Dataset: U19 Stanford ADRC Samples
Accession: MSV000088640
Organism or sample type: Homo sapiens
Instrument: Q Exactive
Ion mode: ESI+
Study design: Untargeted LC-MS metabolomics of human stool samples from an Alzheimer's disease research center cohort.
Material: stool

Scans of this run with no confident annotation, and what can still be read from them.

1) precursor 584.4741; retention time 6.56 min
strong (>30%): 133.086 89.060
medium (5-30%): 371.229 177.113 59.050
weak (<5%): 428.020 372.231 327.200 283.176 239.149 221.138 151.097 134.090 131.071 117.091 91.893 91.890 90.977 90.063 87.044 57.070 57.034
Tentatively CCCCCCCCCCCCCCOCCOCCOCCOCCOCCOCCOCCOCCO or a related isomer (C30H62O9, [M+NH4]+). Class: Organooxygen compounds. Estimated probability 0.58.
Peak formulas, by exact mass: 371.229 C16H35O9+; 177.113 C8H17O4+; 133.086 C6H13O3+; 131.071 C6H11O3+; 89.060 C4H9O2+; 87.044 C4H7O2+; 59.050 C3H7O+
Ranked candidates for C30H62O9 [M+NH4]+: CCCCCCCCCCCCCCOCCOCCOCCOCCOCCOCCOCCOCCO (0.58); not listed (0.42)

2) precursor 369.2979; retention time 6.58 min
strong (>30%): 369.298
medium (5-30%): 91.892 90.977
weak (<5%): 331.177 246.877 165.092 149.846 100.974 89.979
Ion formula C20H42NaO4+; adduct and structure open. Another ion of the same compound would help confirm this.

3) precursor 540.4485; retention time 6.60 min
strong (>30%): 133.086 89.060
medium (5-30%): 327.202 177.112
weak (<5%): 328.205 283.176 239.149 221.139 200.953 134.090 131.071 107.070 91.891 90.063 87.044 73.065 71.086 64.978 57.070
Tentatively CCCCCCCCCCCCCCOCCOCCOCCOCCOCCOCCOCCO or a related isomer (C28H58O8, [M+NH4]+). Class: Organooxygen compounds. Estimated probability 0.60.
Peak formulas, by exact mass: 327.202 C14H31O8+
Ranked candidates for C28H58O8 [M+NH4]+: CCCCCCCCCCCCCCOCCOCCOCCOCCOCCOCCOCCO (0.60); not listed (0.40)

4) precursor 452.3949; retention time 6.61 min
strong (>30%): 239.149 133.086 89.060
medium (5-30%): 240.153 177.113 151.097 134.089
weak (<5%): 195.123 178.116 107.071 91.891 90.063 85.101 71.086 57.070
[M+NH4]+ of C24H50O6; probably CCCCCCCCCCCCCCOCCOCCOCCOCCOCCO or a near isomer. Class: Organooxygen compounds. Estimated probability 0.75.
Peak formulas, by exact mass: 239.149 C10H23O6+; 151.097 C6H15O4+
Ranked candidates for C24H50O6 [M+NH4]+: CCCCCCCCCCCCCCOCCOCCOCCOCCOCCO (0.75); not listed (0.25)

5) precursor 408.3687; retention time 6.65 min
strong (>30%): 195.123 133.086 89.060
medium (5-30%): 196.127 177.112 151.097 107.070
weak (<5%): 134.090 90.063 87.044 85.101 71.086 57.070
Tentatively 2-[2-[2-(2-tetradecoxyethoxy)ethoxy]ethoxy]ethanol, CCCCCCCCCCCCCCOCCOCCOCCOCCO or a related isomer (C22H46O5, [M+NH4]+). Class: Organooxygen compounds. Estimated probability 0.64.
Peak formulas, by exact mass: 195.123 C8H19O5+; 151.097 C6H15O4+; 107.070 C4H11O3+
Ranked candidates for C22H46O5 [M+NH4]+: 2-[2-[2-(2-tetradecoxyethoxy)ethoxy]ethoxy]ethanol, CCCCCCCCCCCCCCOCCOCCOCCOCCO (0.64); not listed (0.36)

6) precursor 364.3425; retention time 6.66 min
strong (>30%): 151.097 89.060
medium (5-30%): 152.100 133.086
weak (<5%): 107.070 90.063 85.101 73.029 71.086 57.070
Tentatively 2-[2-(2-tetradecoxyethoxy)ethoxy]ethanol, CCCCCCCCCCCCCCOCCOCCOCCO or a related isomer (C20H42O4, [M+NH4]+). Class: Organooxygen compounds. Estimated probability 0.59.
Peak formulas, by exact mass: 151.097 C6H15O4+; 107.070 C4H11O3+
Ranked candidates for C20H42O4 [M+NH4]+: 2-[2-(2-tetradecoxyethoxy)ethoxy]ethanol, CCCCCCCCCCCCCCOCCOCCOCCO (0.59); not listed (0.41)

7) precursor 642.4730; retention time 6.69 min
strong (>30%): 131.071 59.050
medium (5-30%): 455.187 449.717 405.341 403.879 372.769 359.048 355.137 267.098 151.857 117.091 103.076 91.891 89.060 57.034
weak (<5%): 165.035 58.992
Ion formula probably C39H64NO6+. Estimated probability 0.61.
Peak formulas, by exact mass: 131.071 C6H11O3+; 117.091 C6H13O2+; 103.076 C5H11O2+; 59.050 C3H7O+; 57.034 C3H5O+

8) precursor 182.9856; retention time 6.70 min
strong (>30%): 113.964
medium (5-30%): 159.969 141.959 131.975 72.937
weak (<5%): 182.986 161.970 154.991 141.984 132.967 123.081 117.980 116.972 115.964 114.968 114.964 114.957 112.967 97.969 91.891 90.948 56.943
Likely inorganic or metal-containing ion. Estimated probability 0.80.

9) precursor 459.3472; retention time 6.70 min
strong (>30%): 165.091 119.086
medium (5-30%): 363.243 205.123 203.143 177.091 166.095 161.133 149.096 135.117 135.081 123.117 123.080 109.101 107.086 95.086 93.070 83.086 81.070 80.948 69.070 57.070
Likely formula C29H46O4 ([M+H]+, ion C29H47O4+). Class: Prenol lipids. Estimated probability 0.87.
Peak formulas, by exact mass: 205.123 C13H17O2+; 203.143 C14H19O+; 177.091 C11H13O2+; 165.091 C10H13O2+; 161.133 C12H17+; 149.096 C10H13O+; 135.117 C10H15+; 135.081 C9H11O+; 123.117 C9H15+; 123.080 C8H11O+; 119.086 C9H11+; 109.101 C8H13+; 107.086 C8H11+; 95.086 C7H11+; 93.070 C7H9+; 83.086 C6H11+; 81.070 C6H9+; 69.070 C5H9+; 57.070 C4H9+
Ranked candidates for C29H46O4 [M+H]+: CC(=CCCC(C)CCCC(C)CCCC1(C)CCc2c(C)c(O)c(C)c(C)c2O1)C(=O)O (in silico) (0.13); Cc1c(C)c2c(c(C=O)c1O)CCC(C)(C(=O)CCC(C)CCCC(C)CCCC(C)C)O2 (0.04); not listed (0.83)

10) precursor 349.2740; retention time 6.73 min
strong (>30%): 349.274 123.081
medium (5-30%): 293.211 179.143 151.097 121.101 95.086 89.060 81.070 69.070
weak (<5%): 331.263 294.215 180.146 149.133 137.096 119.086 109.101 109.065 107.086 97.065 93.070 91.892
Likely formula C22H36O3 ([M+H]+, ion C22H37O3+). Estimated probability 0.84.
Peak formulas, by exact mass: 349.274 precursor; 331.263 C22H35O2+ (H2O lost); 293.211 C18H29O3+ (C4H8 lost); 179.143 C12H19O+; 149.133 C11H17+; 137.096 C9H13O+; 123.081 C8H11O+; 121.101 C9H13+; 119.086 C9H11+; 109.101 C8H13+; 109.065 C7H9O+; 107.086 C8H11+; 97.065 C6H9O+; 95.086 C7H11+; 93.070 C7H9+; 81.070 C6H9+; 69.070 C5H9+
Ranked candidates for C22H36O3 [M+H]+: 12,15-Epoxy-13,14-dimethyleicosa-10,12,14-trienoic acid, CCCCCc1oc(C=CCCCCCCCCC(=O)O)c(C)c1C (0.29); not listed (0.71)

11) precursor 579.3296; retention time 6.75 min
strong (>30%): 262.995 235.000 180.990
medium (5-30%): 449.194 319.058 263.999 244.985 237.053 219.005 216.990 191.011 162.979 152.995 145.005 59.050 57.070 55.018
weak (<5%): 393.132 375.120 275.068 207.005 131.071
Ion formula probably C28H52O10P+. Estimated probability 0.67.
Peak formulas, by exact mass: 449.194 C20H34O9P+; 262.995 C8H8O8P+; 244.985 C8H6O7P+; 237.053 C8H14O6P+; 235.000 C7H8O7P+; 219.005 C7H8O6P+; 216.990 C7H6O6P+; 191.011 C6H8O5P+; 180.990 C4H6O6P+; 162.979 C4H4O5P+; 152.995 C3H6O5P+; 145.005 C5H6O3P+; 131.071 C6H11O3+; 59.050 C3H7O+; 57.070 C4H9+; 55.018 C3H3O+

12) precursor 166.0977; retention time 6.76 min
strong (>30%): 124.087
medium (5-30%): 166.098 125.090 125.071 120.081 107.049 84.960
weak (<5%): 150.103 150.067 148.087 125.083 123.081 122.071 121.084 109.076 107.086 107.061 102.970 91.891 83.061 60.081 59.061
Likely formula C8H11N3O ([M+H]+, ion C8H12N3O+). Estimated probability 0.83.
Peak formulas, by exact mass: 166.098 precursor; 125.071 C6H9N2O+ (C2H3N lost); 124.087 C6H10N3+ (C2H2O lost); 107.049 C7H7O+ (CH5N3 lost); 83.061 C4H7N2+ (C4H5NO lost)

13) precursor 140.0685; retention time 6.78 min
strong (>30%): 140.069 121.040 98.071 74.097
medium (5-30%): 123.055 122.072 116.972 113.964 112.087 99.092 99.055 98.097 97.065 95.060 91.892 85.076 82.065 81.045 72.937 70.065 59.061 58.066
By mass alone: 99.055 C4H7N2O+, 98.071 C4H8N3+, 95.060 C5H7N2+, 81.045 C4H5N2+, 70.065 C4H8N+, 59.061 C2H7N2+, 58.066 C3H8N+.

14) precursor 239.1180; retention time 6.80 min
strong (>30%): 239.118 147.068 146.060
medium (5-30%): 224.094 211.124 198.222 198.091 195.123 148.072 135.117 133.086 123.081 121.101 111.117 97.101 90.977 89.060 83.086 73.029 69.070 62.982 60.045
Ion formula probably C15H15N2O+. This spectrum alone may not be enough to confirm it.

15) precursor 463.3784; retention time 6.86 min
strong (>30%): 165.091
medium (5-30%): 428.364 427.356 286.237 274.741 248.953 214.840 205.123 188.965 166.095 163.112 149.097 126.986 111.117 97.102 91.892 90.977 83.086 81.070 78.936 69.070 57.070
Tentatively Cc1c(C)c2c(c(C)c1O)CCC(C)(CCCC(C)CCCC(C)(O)CCCC(C)(C)O)O2 or a related isomer (C29H50O4, [M+H]+). Class: Prenol lipids. Estimated probability 0.52.
Peak formulas, by exact mass: 205.123 C13H17O2+; 165.091 C10H13O2+; 163.112 C11H15O+; 149.097 C10H13O+; 111.117 C8H15+; 97.102 C7H13+; 83.086 C6H11+; 81.070 C6H9+; 69.070 C5H9+; 57.070 C4H9+
Ranked candidates for C29H50O4 [M+H]+: Cc1c(C)c2c(c(C)c1O)CCC(C)(CCCC(C)CCCC(C)(O)CCCC(C)(C)O)O2 (0.39); Cc1c(C)c2c(c(C)c1O)CCC(C)(CCCC(C)CC(O)CC(C)CCCC(C)(C)O)O2 (0.06); not listed (0.55)

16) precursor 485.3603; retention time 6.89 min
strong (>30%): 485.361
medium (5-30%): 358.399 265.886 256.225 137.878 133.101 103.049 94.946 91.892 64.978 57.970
Ion formula C29H50NaO4+; adduct and structure open. Another ion of the same compound would help confirm this.

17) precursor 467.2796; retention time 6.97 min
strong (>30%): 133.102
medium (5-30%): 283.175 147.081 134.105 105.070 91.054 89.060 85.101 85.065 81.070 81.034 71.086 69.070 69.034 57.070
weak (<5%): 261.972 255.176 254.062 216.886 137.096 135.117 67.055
Ion formula probably C29H39O5+. Estimated probability 0.54.
Peak formulas, by exact mass: 255.176 C18H23O+; 147.081 C10H11O+; 137.096 C9H13O+; 135.117 C10H15+; 133.102 C10H13+; 105.070 C8H9+; 91.054 C7H7+; 85.101 C6H13+; 85.065 C5H9O+; 81.070 C6H9+; 81.034 C5H5O+; 71.086 C5H11+; 69.070 C5H9+; 69.034 C4H5O+; 67.055 C5H7+; 57.070 C4H9+
Ranked candidates for C29H40O6 [M+H-H2O]+: CCCc1ccc(C2OC(C(O)CO)C3OC(c4ccc(CCC)cc4)OC(CCC)C3O2)cc1 (0.23); not listed (0.77)

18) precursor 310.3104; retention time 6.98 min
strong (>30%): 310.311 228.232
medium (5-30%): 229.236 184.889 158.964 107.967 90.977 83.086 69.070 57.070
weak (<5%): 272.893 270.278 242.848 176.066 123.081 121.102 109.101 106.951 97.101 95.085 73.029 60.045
Tentatively N-cyclohexyltetradecanamide, CCCCCCCCCCCCCC(=O)NC1CCCCC1 or a related isomer (C20H39NO, [M+H]+). Estimated probability 0.59.
Peak formulas, by exact mass: 310.311 precursor; 228.232 C14H30NO+ (C6H10 lost); 123.081 C8H11O+; 121.102 C9H13+; 109.101 C8H13+; 97.101 C7H13+; 95.085 C7H11+; 83.086 C6H11+; 69.070 C5H9+; 60.045 C2H6NO+; 57.070 C4H9+
Ranked candidates for C20H39NO [M+H]+: N-cyclohexyltetradecanamide, CCCCCCCCCCCCCC(=O)NC1CCCCC1 (0.59); not listed (0.41)

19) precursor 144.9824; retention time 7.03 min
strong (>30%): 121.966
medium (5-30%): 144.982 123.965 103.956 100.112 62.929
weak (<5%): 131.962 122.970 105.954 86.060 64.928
Likely inorganic or metal-containing ion. Estimated probability 0.80.

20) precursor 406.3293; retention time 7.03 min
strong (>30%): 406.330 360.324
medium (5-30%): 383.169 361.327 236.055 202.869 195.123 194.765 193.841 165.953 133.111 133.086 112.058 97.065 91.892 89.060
Likely formula C23H45NO3 ([M+Na]+, ion C23H45NNaO3+). Another ion of the same compound would help confirm this. Estimated probability 0.88.
Peak formulas, by exact mass: 406.330 precursor; 360.324 C22H43NNaO+ (CH2O2 lost); 97.065 C6H9O+

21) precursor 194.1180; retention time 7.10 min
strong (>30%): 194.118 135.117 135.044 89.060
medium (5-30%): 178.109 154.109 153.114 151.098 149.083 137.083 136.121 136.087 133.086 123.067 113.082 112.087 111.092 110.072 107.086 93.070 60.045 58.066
Ion formula probably C11H16NO2+. This scan alone may not settle the call. Estimated probability 0.76.
Peak formulas, by exact mass: 194.118 precursor; 135.117 C10H15+ (CHNO2 lost); 135.044 C8H7O2+ (C3H9N lost); 107.086 C8H11+ (C3H5NO2 lost); 93.070 C7H9+; 60.045 C2H6NO+; 58.066 C3H8N+
Ranked candidates: (3-carboxyphenyl)methyl-trimethylazanium, C[N+](C)(C)Cc1cccc(C(=O)O)c1 as [M]+ (0.24); (4-carboxyphenyl)methyl-trimethylazanium, C[N+](C)(C)Cc1ccc(C(=O)O)cc1 as [M]+ (0.13); 1,3-Benzodioxolylbutanamine, CCC(N)Cc1ccc2c(c1)OCO2 as [M+H]+ (0.05); not listed (0.58)

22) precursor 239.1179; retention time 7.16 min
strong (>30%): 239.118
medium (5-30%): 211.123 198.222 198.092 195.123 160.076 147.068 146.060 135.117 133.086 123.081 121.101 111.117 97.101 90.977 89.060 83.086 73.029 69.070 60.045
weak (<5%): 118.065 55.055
Ion formula probably C15H15N2O+. This scan alone may not settle the call.
